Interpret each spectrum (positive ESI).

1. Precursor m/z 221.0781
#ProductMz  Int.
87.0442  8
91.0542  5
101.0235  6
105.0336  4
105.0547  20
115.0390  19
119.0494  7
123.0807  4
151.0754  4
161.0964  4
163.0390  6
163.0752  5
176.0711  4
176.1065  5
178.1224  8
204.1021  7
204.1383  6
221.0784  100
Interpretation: C10H14NaO4+; most likely C10H14O4 as [M+Na]+. No structure assigned. This ion alone may not settle the call. Confidence 0.81. RT 3.5 min.
Fragment ions: 87.0442 = C4H7O2+ (loss of C6H7NaO2); 91.0542 = C7H7+ (loss of C3H7NaO4); 101.0235 = C4H5O3+ (loss of C6H9NaO); 105.0336 = C7H5O+ (loss of C3H9NaO3); 105.0547 = C4H9O3+ (loss of C6H5NaO); 115.0390 = C5H7O3+ (loss of C5H7NaO); 119.0494 = C8H7O+ (loss of C2H7NaO3); 123.0807 = C8H11O+ (loss of C2H3NaO3); 151.0754 = C9H11O2+ (loss of CH3NaO2); 163.0752 = C10H11O2+ (loss of H3NaO2); 221.0784 = C10H14NaO4+ precursor

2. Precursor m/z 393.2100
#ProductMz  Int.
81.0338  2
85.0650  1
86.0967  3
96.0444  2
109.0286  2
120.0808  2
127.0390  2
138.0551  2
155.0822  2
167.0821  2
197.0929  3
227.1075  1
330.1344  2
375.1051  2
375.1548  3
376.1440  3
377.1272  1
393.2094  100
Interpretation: Small ions: 120.0808 C8H10N+, 109.0286 C6H5O2+, 86.0967 C5H12N+, 85.0650 C5H9O+, 81.0338 C5H5O+. Commonly read as 120.0808 (phenylalanine immonium), 86.0967 (leucine or isoleucine immonium), though other structures fit. No formula scored well. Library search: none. RT 3.4 min.

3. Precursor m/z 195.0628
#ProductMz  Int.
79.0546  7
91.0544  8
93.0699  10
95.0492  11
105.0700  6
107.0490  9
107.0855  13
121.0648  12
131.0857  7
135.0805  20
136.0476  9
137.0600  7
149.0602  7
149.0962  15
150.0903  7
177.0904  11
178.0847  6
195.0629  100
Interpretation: Ion formula C8H12NaO4+; adduct and structure open. This ion alone may not settle the call. RT 3.6 min.

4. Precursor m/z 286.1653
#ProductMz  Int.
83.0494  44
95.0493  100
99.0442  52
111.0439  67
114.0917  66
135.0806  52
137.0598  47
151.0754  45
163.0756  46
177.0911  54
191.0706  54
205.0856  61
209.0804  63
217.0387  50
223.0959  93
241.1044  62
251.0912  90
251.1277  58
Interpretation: Ion formula probably C14H24NO5+. Confidence 0.81. RT 3.7 min.
Fragment ions: 83.0494 = C5H7O+; 95.0493 = C6H7O+ (loss of C8H17NO4); 99.0442 = C5H7O2+ (loss of C9H17NO3); 111.0439 = C6H7O2+ (loss of C8H17NO3); 114.0917 = C6H12NO+ (loss of C8H12O4); 135.0806 = C9H11O+ (loss of C5H13NO4); 137.0598 = C8H9O2+ (loss of C6H15NO3); 151.0754 = C9H11O2+ (loss of C5H13NO3); 177.0911 = C11H13O2+ (loss of C3H11NO3); 191.0706 = C11H11O3+ (loss of C3H13NO2); 205.0856 = C12H13O3+ (loss of C2H11NO2); 209.0804 = C11H13O4+ (loss of C3H11NO); 223.0959 = C12H15O4+ (loss of C2H9NO); 251.1277 = C14H19O4+ (loss of H2O + NH3)

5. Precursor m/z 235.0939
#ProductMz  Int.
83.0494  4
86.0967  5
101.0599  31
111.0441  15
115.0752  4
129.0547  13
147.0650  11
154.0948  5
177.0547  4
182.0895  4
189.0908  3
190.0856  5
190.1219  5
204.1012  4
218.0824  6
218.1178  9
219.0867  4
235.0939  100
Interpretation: Small ions: 86.0967 C5H12N+, 83.0494 C5H7O+. Commonly read as 86.0967 (leucine or isoleucine immonium), though other structures fit. No formula scored well. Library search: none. RT 3.7 min.

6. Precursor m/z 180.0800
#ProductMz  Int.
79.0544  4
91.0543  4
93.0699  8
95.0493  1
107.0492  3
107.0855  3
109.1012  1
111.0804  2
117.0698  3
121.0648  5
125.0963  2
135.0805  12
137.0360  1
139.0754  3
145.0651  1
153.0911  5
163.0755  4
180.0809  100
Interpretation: Small ions: 117.0698 C9H9+, 107.0855 C8H11+, 91.0543 C7H7+, 79.0544 C6H7+. Commonly read as 91.0543 (benzyl or tropylium), though other structures fit. No formula scored well. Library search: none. RT 3.6 min.

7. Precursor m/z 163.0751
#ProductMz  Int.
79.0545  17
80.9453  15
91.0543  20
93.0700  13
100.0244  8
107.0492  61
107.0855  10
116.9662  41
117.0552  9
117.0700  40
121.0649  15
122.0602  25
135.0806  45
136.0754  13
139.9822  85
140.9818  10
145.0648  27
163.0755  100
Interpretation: Ion formula C10H11O2+; adduct and structure open. Confidence 0.93. RT 3.6 min.
Fragment ions: 79.0545 = C6H7+ (loss of C4H4O2); 91.0543 = C7H7+ (loss of C3H4O2); 93.0700 = C7H9+ (loss of C3H2O2); 107.0492 = C7H7O+ (loss of C3H4O); 107.0855 = C8H11+ (loss of C2O2); 117.0700 = C9H9+ (loss of CH2O2); 121.0649 = C8H9O+ (loss of C2H2O); 135.0806 = C9H11O+ (loss of CO); 145.0648 = C10H9O+ (loss of H2O); 163.0755 = C10H11O2+ precursor

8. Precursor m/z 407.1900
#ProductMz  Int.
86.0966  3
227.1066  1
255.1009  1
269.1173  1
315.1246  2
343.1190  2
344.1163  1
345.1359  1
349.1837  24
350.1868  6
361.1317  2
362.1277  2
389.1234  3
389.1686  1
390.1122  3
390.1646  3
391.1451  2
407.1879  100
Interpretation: Precursor loses NH3 to 390.1646. Small ions: 86.0966 C5H12N+. No formula scored well. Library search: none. RT 3.7 min.

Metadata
Source given for the study: environmental samples
Instrument: Q Exactive
Preparation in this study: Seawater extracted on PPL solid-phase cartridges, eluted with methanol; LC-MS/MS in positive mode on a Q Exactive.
Material: seawater dissolved organic matter
Method: positive mode
Extract: PPL solid-phase extraction
Study: Marine DOM Hawaii K-Bay Survey
Tags: DOM, K-Bay, Hawaii, Environmental Metabolomics
Accession: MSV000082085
